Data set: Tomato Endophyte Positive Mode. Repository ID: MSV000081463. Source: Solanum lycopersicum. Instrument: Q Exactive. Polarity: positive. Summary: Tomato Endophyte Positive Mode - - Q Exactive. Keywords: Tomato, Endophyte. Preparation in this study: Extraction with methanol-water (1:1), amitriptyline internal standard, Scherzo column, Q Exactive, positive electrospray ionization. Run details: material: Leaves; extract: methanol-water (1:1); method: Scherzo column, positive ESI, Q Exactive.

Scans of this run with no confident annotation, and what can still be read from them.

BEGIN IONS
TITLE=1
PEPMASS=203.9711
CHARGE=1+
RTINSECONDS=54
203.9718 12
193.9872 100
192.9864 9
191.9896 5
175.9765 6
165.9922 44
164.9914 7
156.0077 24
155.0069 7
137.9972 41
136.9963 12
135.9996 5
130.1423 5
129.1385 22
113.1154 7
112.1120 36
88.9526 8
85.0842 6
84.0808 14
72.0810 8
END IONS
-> No annotation.

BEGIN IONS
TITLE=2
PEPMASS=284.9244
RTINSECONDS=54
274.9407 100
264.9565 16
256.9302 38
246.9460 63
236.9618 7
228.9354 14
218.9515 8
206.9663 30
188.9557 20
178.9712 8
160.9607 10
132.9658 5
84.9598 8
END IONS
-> Likely inorganic or metal-containing ion.

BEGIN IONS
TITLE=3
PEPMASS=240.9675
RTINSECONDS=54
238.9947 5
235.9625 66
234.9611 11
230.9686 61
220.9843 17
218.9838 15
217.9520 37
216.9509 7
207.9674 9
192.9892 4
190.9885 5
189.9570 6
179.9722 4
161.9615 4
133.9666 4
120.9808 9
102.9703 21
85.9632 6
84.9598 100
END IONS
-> Likely inorganic or metal-containing ion.

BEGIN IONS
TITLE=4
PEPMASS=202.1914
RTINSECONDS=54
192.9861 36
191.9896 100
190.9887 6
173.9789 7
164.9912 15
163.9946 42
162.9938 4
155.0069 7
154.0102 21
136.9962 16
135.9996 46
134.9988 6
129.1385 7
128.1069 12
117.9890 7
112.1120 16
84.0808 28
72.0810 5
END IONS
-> Tentative composition C10H24N3O+. The call may need more than this one scan. Some main peaks are unassigned, so the spectrum may be mixed.

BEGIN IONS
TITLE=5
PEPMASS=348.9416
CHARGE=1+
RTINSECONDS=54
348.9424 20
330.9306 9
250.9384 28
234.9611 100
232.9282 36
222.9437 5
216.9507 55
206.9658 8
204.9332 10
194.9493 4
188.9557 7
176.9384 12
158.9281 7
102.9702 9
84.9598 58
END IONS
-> Likely inorganic or metal-containing ion.

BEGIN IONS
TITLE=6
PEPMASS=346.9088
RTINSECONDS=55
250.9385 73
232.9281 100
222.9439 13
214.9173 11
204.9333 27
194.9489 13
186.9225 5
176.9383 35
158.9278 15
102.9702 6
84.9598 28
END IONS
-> Likely inorganic or metal-containing ion.

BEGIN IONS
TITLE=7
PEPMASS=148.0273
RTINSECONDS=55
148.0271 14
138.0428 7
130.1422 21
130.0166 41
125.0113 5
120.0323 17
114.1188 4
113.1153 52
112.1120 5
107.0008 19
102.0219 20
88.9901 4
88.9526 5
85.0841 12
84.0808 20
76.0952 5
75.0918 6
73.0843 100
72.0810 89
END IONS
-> Mass differences fit H2O to 130.0166, CO to 120.0323, CH2O2 to 102.0219.

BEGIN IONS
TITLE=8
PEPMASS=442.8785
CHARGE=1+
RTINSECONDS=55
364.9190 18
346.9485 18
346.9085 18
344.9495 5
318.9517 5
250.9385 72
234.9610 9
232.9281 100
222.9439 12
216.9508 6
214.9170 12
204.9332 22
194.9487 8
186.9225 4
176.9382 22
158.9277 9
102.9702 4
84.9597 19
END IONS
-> Likely inorganic or metal-containing ion.

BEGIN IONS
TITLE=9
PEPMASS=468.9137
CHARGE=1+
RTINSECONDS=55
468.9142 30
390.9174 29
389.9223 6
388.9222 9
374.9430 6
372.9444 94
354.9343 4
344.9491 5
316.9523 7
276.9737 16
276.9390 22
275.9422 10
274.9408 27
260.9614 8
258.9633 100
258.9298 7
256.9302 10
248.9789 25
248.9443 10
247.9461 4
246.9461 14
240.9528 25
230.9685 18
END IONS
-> Likely inorganic or metal-containing ion.

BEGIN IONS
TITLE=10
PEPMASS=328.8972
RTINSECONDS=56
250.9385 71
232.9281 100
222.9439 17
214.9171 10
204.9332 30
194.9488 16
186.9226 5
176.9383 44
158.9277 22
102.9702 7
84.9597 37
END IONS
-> Likely inorganic or metal-containing ion.

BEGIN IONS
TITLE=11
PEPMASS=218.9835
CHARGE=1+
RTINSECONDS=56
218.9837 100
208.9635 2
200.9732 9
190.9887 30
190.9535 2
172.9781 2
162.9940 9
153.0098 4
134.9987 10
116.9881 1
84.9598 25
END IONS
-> Probably not a sample metabolite as such: calcium adduct ion, CaC8H5NO4+.

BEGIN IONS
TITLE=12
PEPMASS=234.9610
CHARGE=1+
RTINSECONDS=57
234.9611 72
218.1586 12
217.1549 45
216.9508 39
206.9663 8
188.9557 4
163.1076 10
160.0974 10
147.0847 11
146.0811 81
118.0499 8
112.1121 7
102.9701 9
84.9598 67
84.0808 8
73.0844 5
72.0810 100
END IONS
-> Likely inorganic or metal-containing ion. This scan alone may not settle the call.

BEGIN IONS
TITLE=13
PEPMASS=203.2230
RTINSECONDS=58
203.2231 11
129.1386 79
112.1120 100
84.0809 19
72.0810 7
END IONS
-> C10H26N4, seen as [M+H]+; assigned to Spermine, NCCCNCCCCNCCCN.

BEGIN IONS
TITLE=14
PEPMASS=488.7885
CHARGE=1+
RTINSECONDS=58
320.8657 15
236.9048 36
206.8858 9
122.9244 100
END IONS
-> Likely inorganic or metal-containing ion.

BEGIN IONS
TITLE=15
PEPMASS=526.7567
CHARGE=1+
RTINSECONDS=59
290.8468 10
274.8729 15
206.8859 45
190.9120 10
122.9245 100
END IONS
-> Likely inorganic or metal-containing ion.

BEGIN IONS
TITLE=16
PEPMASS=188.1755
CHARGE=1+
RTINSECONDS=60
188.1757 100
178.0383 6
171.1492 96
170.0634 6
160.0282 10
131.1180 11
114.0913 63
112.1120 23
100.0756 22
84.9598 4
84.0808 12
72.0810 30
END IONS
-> Mass differences fit NH3 to 171.1492. Likely N1-Acetylspermidine, CC(=O)NCCCNCCCCN (C9H21N3O, [M+H]+). Class: Carboximidic acids and derivatives.
Ranked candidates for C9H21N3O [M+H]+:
- N1-Acetylspermidine, CC(=O)NCCCNCCCCN, p=0.85
- not listed, p=0.15
